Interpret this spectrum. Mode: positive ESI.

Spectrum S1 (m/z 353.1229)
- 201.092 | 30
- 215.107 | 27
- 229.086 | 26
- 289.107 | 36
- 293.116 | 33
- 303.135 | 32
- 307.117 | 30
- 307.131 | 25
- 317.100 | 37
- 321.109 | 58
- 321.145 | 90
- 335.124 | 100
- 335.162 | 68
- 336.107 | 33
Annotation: Composition C17H21O8+; not identified further. A better scan would help confirm this. It comes off at 8.5 min.

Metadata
Source given for the study: environmental samples
Method: laboratory 24
Extract: PPL solid-phase extraction
Material: algae extract 45% in marine DOM
Title: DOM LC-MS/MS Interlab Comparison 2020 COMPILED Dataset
